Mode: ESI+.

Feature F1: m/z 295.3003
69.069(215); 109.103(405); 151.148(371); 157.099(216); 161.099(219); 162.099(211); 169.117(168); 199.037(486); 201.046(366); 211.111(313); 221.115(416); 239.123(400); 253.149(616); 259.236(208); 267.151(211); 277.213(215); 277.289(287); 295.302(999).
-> Low-mass fragments fit 151.148 C11H19+. RT = 3.1 min

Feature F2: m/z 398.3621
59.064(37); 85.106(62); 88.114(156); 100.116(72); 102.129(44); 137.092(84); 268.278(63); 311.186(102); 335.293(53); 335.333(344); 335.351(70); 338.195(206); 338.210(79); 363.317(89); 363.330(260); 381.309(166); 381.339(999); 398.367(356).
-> Tentative composition C24H48NO3+. Estimated probability 0.83. RT = 3.0 min.
Annotated peaks: m/z 398.367 C24H48NO3+ precursor; m/z 381.339 C24H45O3+; m/z 335.333 C23H43O+

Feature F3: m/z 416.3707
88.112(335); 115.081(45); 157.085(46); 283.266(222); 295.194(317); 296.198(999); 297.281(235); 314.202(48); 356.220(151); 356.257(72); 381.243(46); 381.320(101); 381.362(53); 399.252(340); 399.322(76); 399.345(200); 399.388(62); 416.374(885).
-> Neutral losses: NH3 to 399.345. Low-mass fragments fit 88.112 C5H14N+. RT = 2.3 min

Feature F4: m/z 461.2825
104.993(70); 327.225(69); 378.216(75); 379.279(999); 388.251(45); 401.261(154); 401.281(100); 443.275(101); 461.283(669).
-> Neutral losses: H2O to 443.275, C2H4O2 to 401.261. RT = 2.8 min

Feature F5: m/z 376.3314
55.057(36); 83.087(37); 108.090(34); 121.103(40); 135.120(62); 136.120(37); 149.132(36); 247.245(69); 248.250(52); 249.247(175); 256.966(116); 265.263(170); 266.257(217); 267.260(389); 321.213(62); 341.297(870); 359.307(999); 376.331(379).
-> Neutral losses: NH3 to 359.307, H2O + NH3 to 341.297. RT = 2.9 min

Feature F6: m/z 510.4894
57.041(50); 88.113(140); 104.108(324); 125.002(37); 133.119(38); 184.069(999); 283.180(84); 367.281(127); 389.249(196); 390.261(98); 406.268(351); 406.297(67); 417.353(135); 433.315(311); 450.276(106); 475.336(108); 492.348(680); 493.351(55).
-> Low-mass fragments fit 104.108 C5H14NO+, 88.113 C5H14N+. Often a marker: 104.108 (choline); isomers are possible. RT = 3.1 min

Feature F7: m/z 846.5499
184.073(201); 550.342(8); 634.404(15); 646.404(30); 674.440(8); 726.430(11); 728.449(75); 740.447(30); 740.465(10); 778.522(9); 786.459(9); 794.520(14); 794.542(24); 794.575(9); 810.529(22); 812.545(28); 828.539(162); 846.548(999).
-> Neutral losses: H2O to 828.539, 2 H2O to 810.529. RT = 3.2 min

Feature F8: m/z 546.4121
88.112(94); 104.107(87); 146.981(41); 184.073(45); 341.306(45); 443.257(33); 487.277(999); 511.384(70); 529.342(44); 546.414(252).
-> Low-mass fragments fit 104.107 C5H14NO+, 88.112 C5H14N+. RT = 3.0 min

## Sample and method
Species: Mus musculus
Health: diabetic
Enos background: +/+
Material: plasma
Genotype: db/db
Data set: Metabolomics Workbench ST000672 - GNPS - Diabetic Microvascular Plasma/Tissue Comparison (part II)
